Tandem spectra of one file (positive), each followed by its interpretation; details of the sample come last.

{"spectrum": "F1", "precursor": 136.0619, "mass_to_charge": [62.066, 72.984, 91.053, 92.024, 94.039, 94.066, 95.040, 108.055, 109.053, 110.035, 110.074, 111.036, 111.080, 117.057, 117.952, 118.923, 119.035, 120.020, 131.979, 136.065], "ab": [0.039, 0.067, 0.040, 0.078, 0.125, 0.038, 0.035, 0.043, 0.046, 0.767, 0.053, 0.050, 0.060, 0.060, 0.038, 0.039, 1.000, 0.166, 0.043, 0.051], "assignment": ["", "", "", "C4H2N3+ loss of CH4N2", "C4H4N3+ loss of CH2N2", "", "", "", "", "", "", "", "", "", "", "", "C5H3N4+ loss of NH3", "", "", ""]}
Call: The ion is C5H6N5+. A better scan would help confirm this. Estimated probability 0.98. RT 22 s.

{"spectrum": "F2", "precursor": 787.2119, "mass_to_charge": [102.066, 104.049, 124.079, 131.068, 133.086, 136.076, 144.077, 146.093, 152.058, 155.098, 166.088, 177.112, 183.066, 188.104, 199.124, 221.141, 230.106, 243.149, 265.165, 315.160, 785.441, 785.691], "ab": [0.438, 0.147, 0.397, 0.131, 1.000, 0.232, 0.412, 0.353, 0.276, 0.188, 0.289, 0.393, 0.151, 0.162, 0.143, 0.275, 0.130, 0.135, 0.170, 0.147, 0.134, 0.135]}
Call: Small ions: 136.076 C8H10NO+. Often a marker: 136.076 (tyrosine immonium); isomers are possible. Formula: undetermined. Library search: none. RT 369 s.

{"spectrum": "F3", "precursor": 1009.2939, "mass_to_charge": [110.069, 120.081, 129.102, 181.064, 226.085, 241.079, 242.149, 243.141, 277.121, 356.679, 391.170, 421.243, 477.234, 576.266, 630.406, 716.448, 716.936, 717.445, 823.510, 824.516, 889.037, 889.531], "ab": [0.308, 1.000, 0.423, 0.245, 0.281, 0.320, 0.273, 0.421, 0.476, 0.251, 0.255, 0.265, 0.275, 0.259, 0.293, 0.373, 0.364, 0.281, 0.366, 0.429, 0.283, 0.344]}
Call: Small ions: 120.081 C8H10N+. Often a marker: 120.081 (phenylalanine immonium); isomers are possible. Formula: undetermined. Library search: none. RT 401 s.

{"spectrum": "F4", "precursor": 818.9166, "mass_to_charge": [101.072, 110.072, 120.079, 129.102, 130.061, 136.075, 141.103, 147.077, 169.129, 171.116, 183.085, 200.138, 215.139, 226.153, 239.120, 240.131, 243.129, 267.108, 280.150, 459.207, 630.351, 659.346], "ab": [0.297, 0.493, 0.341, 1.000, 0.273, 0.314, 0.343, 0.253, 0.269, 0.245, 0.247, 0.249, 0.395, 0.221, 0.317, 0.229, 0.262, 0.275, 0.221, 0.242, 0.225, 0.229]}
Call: Small ions: 141.103 C7H13N2O+, 101.072 C4H9N2O+. Formula: undetermined. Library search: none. RT 402 s.

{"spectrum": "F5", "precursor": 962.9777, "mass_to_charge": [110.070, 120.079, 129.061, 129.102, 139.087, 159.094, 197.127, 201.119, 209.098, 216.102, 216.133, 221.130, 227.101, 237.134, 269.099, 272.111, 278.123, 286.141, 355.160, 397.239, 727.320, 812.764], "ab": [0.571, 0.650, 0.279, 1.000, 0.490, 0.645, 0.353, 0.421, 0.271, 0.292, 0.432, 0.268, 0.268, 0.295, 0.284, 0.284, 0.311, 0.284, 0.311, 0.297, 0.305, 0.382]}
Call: Small ions: 139.087 C7H11N2O+. Formula: undetermined. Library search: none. RT 407 s.

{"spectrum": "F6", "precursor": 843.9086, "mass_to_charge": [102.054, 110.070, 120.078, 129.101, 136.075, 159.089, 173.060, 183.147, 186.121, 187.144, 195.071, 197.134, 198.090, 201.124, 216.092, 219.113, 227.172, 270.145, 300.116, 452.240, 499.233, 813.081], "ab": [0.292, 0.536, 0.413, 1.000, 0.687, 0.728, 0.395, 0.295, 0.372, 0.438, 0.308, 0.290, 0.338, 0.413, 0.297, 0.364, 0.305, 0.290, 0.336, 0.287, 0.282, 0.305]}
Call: Small ions: 102.054 C4H8NO2+. Formula: undetermined. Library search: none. RT 408 s.

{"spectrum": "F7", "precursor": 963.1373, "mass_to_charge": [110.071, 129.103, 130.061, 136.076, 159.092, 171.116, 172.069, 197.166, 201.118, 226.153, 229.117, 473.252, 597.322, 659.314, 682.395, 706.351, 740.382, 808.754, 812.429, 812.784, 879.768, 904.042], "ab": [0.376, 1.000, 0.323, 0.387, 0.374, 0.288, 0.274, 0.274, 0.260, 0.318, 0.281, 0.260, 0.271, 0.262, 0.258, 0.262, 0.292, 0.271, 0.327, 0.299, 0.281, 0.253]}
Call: Small ions: 129.103 C6H13N2O+. Formula: undetermined. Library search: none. RT 410 s.

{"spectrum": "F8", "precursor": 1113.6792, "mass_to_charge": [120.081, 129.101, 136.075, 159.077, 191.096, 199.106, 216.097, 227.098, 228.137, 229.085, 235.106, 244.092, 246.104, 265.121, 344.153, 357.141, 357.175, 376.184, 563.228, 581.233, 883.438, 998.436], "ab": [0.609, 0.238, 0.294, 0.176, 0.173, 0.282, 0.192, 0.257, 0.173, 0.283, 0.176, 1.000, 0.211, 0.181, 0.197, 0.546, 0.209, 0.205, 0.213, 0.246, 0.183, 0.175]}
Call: Small ions: 120.081 C8H10N+. Often a marker: 120.081 (phenylalanine immonium); isomers are possible. Formula: undetermined. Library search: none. RT 428 s.

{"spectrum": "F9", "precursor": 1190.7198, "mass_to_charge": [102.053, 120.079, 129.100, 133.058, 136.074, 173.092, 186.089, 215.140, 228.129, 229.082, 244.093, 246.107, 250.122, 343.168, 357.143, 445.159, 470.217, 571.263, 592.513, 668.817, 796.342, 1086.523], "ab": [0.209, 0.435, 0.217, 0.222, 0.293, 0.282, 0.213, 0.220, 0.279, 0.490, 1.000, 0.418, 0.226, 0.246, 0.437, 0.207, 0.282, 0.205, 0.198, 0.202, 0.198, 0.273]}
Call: Small ions: 102.053 C4H8NO2+. Formula: undetermined. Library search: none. RT 430 s.

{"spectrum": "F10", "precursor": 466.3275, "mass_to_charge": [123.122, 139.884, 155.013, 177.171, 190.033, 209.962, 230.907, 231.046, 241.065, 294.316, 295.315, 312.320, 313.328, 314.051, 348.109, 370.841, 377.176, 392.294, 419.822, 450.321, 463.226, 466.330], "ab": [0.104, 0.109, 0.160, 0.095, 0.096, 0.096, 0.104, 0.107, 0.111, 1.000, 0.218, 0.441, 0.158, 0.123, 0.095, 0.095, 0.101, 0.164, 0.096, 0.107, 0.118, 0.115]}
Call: Tentatively the lipid LPE O-18:1 (C23H48NO6P, [M+H]+). RT 593 s.

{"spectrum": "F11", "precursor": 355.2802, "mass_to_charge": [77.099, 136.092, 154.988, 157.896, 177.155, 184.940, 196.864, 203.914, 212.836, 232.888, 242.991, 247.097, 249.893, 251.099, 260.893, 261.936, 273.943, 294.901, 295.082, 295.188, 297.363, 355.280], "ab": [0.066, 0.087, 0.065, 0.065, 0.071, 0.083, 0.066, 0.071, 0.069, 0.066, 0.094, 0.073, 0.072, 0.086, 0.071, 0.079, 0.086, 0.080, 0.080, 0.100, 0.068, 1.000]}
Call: Ion formula probably C21H39O4+. A better scan would help confirm this. RT 601 s.

{"spectrum": "F12", "precursor": 746.5721, "mass_to_charge": [105.068, 109.099, 124.995, 156.966, 164.023, 184.072, 185.081, 228.878, 242.923, 284.304, 293.188, 306.284, 335.259, 339.285, 400.759, 442.262, 461.009, 598.380, 603.530, 605.541, 703.464, 705.467], "ab": [0.084, 0.073, 0.180, 0.085, 0.099, 1.000, 0.084, 0.076, 0.076, 0.073, 0.090, 0.075, 0.085, 0.118, 0.093, 0.084, 0.087, 0.103, 0.117, 0.112, 0.078, 0.073], "assignment": ["C8H9+", "", "", "", "", "C5H15NO4P+", "C9H13O4+", "", "", "", "", "", "C21H35O3+", "", "", "", "", "", "C39H71O4+", "", "", ""]}
Call: C41H81NO8P+; most likely C41H80NO8P as [M+H]+. No structure assigned. Likely class: Glycerophospholipids. Estimated probability 0.76. RT 812 s.

{"spectrum": "F13", "precursor": 758.5663, "mass_to_charge": [124.083, 125.000, 125.015, 133.084, 146.980, 171.016, 184.073, 185.081, 186.084, 186.149, 195.023, 236.257, 331.292, 368.744, 490.825, 575.512, 576.558, 614.564, 670.956, 756.466, 756.553, 758.566], "ab": [0.051, 0.051, 0.056, 0.052, 0.053, 0.049, 1.000, 0.117, 0.060, 0.051, 0.052, 0.054, 0.053, 0.050, 0.050, 0.050, 0.050, 0.068, 0.055, 0.057, 0.097, 0.130], "assignment": ["", "C2H6O4P+", "", "", "", "", "C5H15NO4P+", "C9H13O4+", "", "C10H20NO2+", "", "", "", "", "", "", "", "C37H77NO3P+", "", "", "", "precursor"]}
Call: Likely the lipid PC 34:2 (C42H80NO8P, [M+H]+). Estimated probability 0.76. RT 833 s.

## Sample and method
Organism: Homo sapiens
Acquired on: maXis
Method: aqueous extract, maXis
Material: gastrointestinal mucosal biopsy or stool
Dataset: Human dataset
Tags: Human, Gastrointestinal tract
